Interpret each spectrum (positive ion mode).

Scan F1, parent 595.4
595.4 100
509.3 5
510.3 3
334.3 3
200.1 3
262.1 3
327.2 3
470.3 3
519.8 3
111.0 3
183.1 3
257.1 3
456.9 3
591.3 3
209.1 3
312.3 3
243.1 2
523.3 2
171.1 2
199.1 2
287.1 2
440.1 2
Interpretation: Best ion formula, uncertain: C31H56NaO9+. This ion alone may not settle the call. RT = 6.3 min

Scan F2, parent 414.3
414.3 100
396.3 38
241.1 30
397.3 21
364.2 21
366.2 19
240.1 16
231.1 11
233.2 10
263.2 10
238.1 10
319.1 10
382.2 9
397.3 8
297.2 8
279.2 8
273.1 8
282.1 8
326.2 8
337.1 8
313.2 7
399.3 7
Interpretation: Best ion formula, uncertain: C25H36NO4+. RT = 5.5 min

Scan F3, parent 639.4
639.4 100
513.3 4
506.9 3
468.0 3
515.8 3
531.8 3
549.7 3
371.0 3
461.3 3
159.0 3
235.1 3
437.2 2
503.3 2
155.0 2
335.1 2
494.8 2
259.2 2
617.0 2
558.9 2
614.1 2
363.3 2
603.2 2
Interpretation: Best ion formula, uncertain: C33H60NaO10+. This ion alone may not settle the call. RT = 6.3 min

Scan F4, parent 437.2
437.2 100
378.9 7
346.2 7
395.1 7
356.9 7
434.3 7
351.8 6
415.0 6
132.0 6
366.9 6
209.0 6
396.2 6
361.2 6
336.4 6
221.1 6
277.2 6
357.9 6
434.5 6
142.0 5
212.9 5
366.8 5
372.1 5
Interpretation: Best ion formula, uncertain: C24H30NaO6+. This ion alone may not settle the call. RT = 3.8 min

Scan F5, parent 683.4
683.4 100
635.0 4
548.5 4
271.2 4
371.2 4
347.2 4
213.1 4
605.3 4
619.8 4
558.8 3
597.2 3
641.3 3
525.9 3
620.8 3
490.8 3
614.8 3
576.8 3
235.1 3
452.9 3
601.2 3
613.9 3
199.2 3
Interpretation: Best ion formula, uncertain: C35H64NaO11+. This ion alone may not settle the call. RT = 6.2 min

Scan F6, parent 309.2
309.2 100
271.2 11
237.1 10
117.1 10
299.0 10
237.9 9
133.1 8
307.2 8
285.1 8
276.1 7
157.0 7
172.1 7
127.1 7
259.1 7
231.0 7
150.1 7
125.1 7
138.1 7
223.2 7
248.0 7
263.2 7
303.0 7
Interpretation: Best ion formula, uncertain: C18H29O4+. This scan alone may not settle the call. RT = 3.5 min

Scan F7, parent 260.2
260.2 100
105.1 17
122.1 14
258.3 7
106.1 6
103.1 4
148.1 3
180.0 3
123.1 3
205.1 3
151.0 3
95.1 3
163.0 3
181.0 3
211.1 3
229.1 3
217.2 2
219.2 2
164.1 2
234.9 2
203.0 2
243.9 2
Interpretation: Ion C17H26NO+, likely [M+H]+ of C17H25NO; structure open. RT = 4.6 min

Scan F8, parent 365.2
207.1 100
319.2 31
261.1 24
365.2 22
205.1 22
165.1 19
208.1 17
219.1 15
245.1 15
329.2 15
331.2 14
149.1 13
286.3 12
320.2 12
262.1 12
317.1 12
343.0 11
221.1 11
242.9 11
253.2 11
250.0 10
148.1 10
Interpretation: Ion C18H30NaO6+, likely [M+Na]+ of C18H30O6; structure open. This scan alone may not settle the call. (p = 0.83). RT = 3.4 min

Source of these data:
Organism or sample type: Cyanobacteria
Acquired on: maXis
Preparation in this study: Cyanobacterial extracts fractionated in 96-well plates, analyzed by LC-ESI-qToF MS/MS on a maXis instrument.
Method: LC-ESI-qToF MS/MS, maXis
Data set: Cyanobacteria
